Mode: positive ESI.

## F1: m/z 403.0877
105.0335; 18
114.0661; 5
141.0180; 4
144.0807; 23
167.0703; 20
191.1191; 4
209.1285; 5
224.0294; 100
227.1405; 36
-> Small ions: 144.0807 C10H10N+, 114.0661 C4H8N3O+. RT 81 s.

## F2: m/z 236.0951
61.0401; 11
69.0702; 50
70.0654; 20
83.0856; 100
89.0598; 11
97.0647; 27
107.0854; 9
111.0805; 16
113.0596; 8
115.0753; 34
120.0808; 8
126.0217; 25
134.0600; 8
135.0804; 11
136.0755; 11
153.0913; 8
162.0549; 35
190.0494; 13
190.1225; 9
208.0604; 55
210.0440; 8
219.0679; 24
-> Ion formula probably C9H18NO4S+. Estimated probability 0.63. RT 80 s.
Annotated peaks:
- 219.0679 C9H15O4S+ loss of NH3
- 153.0913 C9H13O2+ loss of H5NO2S
- 136.0755 C8H10NO+
- 135.0804 C9H11O+
- 134.0600 C8H8NO+
- 126.0217 C2H8NO3S+
- 120.0808 C8H10N+
- 115.0753 C6H11O2+
- 113.0596 C6H9O2+
- 111.0805 C7H11O+
- 107.0854 C8H11+
- 97.0647 C6H9O+
- 89.0598 C4H9O2+
- 83.0856 C6H11+
- 70.0654 C4H8N+
- 69.0702 C5H9+
Possible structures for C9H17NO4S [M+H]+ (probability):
- 6-(2-amino-2-carboxyethyl)sulfanylhexanoic acid, NC(CSCCCCCC(=O)O)C(=O)O, p=0.15
- none of these, p=0.85

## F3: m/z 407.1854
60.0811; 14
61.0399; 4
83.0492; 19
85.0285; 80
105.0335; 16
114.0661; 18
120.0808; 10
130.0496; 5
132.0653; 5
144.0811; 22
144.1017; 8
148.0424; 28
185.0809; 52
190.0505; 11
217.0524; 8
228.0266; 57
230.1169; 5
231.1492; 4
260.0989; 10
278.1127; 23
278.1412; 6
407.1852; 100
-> Small ions: 144.0811 C10H10N+, 132.0653 C5H10NO3+, 130.0496 C5H8NO3+, 120.0808 C8H10N+, 114.0661 C4H8N3O+, 85.0285 C4H5O2+, 83.0492 C5H7O+, 60.0811 C3H10N+. Possible markers: 85.0285 (the acylcarnitine marker). RT 81 s.

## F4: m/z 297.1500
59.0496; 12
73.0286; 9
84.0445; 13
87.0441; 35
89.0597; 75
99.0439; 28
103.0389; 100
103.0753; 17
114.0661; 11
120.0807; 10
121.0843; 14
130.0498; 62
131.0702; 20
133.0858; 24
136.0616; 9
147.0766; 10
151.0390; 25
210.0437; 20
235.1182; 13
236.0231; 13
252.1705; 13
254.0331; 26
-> Small ions: 147.0766 C5H11N2O3+, 133.0858 C6H13O3+, 131.0702 C6H11O3+, 114.0661 C4H8N3O+, 103.0753 C5H11O2+, 103.0389 C4H7O3+, 89.0597 C4H9O2+, 87.0441 C4H7O2+, 84.0445 C4H6NO+, 73.0286 C3H5O2+, 59.0496 C3H7O+. Possible markers: 133.0858 (polyethylene glycol unit), 89.0597 (polyethylene glycol unit). RT 88 s.

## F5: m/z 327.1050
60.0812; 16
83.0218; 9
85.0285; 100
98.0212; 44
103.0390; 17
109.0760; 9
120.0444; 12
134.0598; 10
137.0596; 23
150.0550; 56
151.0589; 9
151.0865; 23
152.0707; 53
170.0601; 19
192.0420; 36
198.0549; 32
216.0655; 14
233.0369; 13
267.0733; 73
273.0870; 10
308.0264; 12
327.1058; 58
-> Reads as calcium adduct ion (CaC13H23N2O3S+). Estimated probability 0.55. RT 81 s.

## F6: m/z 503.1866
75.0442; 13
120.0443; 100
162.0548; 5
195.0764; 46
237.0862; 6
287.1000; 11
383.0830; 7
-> Ranked ion formulas (unconfirmed): C21H31N2O12+ 0.83. If C21H31N2O12+: assigned ions: 237.0862 C11H13N2O4+, 195.0764 C9H11N2O3+, 162.0548 C9H8NO2+, 120.0443 C7H6NO+, 75.0442 C3H7O2+. RT 85 s.

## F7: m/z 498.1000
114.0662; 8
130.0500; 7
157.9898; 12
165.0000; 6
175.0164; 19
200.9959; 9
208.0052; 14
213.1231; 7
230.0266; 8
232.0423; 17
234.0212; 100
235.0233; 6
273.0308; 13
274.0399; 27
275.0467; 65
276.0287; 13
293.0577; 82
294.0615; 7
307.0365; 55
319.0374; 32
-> Small ions: 130.0500 C5H8NO3+, 114.0662 C4H8N3O+. Ranked ion formulas (unconfirmed): C20H24N3O8S2+ 0.22. RT 87 s.

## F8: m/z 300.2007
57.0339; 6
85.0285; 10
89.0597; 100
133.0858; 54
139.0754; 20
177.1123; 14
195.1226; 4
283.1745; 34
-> Likely Hexaethylene glycol, OCCOCCOCCOCCOCCOCCO (C12H26O7, [M+NH4]+). Class: Organooxygen compounds. Estimated probability 0.74. RT 88 s.
Annotated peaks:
- 283.1745 C12H27O7+ loss of NH3
- 195.1226 C8H19O5+ (piece *OCCOCCOCCOCCO)
- 139.0754 C8H11O2+
- 133.0858 C6H13O3+ (piece *CCOCCOCCO)
- 89.0597 C4H9O2+ (piece *CCOCCO)
- 85.0285 C4H5O2+
- 57.0339 C3H5O+
Possible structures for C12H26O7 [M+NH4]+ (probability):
- Hexaethylene glycol, OCCOCCOCCOCCOCCOCCO, p=0.74
- none of these, p=0.26

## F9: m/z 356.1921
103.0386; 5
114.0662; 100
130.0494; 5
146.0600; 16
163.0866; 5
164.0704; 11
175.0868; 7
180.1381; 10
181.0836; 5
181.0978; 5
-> Ion formula probably C14H30NO9+. This scan alone may not settle the call. RT 87 s.

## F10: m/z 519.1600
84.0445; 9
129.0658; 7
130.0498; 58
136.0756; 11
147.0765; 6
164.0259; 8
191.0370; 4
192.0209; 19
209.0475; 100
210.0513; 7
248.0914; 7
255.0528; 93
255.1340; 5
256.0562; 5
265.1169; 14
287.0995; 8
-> Ranked ion formulas (unconfirmed): C24H27N2O11+ 0.54; C18H28N6O10P+ 0.16. If C24H27N2O11+: assigned ions: 255.1340 C12H19N2O4+, 248.0914 C13H14NO4+, 147.0765 C5H11N2O3+, 136.0756 C8H10NO+, 130.0498 C5H8NO3+, 129.0658 C5H9N2O2+, 84.0445 C4H6NO+. RT 88 s.

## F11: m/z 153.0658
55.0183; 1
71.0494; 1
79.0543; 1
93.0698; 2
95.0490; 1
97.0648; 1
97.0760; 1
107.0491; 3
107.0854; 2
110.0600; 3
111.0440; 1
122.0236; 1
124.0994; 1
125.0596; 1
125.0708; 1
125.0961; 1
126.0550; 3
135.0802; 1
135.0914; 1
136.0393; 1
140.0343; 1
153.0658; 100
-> [M+H]+ of C7H8N2O2; a weak lead is N1-Methyl-2-pyridone-5-carboxamide, Cn1cc(C(N)=O)ccc1=O or something close to it. Estimated probability 0.69. RT 82 s.
Annotated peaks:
- 153.0658 C7H9N2O2+ precursor
- 136.0393 C7H6NO2+ loss of NH3
- 126.0550 C6H8NO2+ loss of HCN
- 125.0708 C6H9N2O+ loss of CO
- 122.0236 C6H4NO2+ loss of CH5N
- 111.0440 C6H7O2+ loss of CH2N2
- 110.0600 C6H8NO+ loss of HNCO
- 97.0760 C5H9N2+ loss of C2O2
- 97.0648 C6H9O+ loss of CN2O
- 95.0490 C6H7O+ loss of CH2N2O
- 79.0543 C6H7+ loss of CH2N2O2
- 71.0494 C4H7O+ loss of C3H2N2O
- 55.0183 C3H3O+ loss of C4H6N2O
Possible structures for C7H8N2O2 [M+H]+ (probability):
- N1-Methyl-2-pyridone-5-carboxamide, Cn1cc(C(N)=O)ccc1=O, p=0.33
- none of these, p=0.67

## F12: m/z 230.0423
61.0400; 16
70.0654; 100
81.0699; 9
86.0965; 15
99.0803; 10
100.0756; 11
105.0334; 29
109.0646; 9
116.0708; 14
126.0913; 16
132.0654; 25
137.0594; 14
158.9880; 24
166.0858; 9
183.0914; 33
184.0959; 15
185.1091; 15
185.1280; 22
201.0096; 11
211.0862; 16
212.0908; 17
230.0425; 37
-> Ion formula probably C7H13KNO5+. Estimated probability 0.63. RT 87 s.
Annotated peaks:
- 230.0425 C7H13KNO5+ precursor
- 132.0654 C5H10NO3+ loss of C2H3KO2
- 116.0708 C5H10NO2+
- 109.0646 C7H9O+
- 105.0334 C7H5O+
- 100.0756 C5H10NO+
- 99.0803 C6H11O+
- 86.0965 C5H12N+
- 81.0699 C6H9+
- 70.0654 C4H8N+

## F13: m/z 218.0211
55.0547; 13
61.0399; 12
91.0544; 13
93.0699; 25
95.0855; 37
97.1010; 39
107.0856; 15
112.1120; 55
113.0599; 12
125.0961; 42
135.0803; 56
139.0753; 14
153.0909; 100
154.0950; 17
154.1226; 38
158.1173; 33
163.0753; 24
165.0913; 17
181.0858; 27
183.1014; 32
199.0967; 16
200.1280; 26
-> Small ions: 113.0599 C6H9O2+, 55.0547 C4H7+. RT 81 s.

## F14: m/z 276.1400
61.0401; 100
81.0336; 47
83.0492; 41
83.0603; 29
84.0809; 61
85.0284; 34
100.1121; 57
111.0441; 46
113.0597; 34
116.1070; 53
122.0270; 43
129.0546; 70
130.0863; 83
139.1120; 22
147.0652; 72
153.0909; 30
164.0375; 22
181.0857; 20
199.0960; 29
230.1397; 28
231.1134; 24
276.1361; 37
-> Small ions: 139.1120 C9H15O+, 116.1070 C6H14NO+, 100.1121 C6H14N+, 84.0809 C5H10N+, 83.0492 C5H7O+, 81.0336 C5H5O+. Possible markers: 84.0809 (lysine or pipecolate immonium). RT 83 s.

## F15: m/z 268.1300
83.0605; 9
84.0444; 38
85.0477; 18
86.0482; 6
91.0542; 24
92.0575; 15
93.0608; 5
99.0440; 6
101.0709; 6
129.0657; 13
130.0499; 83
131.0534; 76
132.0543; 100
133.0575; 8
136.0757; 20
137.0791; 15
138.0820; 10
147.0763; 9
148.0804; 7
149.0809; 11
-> Small ions: 147.0763 C5H11N2O3+, 136.0757 C8H10NO+, 130.0499 C5H8NO3+, 129.0657 C5H9N2O2+, 101.0709 C4H9N2O+, 99.0440 C5H7O2+, 91.0542 C7H7+, 84.0444 C4H6NO+, 83.0605 C4H7N2+. Possible markers: 136.0757 (tyrosine immonium), 91.0542 (benzyl or tropylium), 84.0444 (glutamate or glutamine fragment). RT 87 s.

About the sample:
Sample origin: Homo sapiens
Acquired on: Q Exactive
Study design: Urine metabolomics of children and adolescents comparing healthy participants with those with type 1 diabetes. Untargeted LC-MS/MS profiling of urine samples, with solvent blanks, washes and standard mixes as controls.
Preparation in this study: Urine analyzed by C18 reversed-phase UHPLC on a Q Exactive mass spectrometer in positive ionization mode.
Method: C18 RP-UHPLC positive mode, Q Exactive
Material: urine
Clinical group: healthy
Title: SEED Grants - - Urine
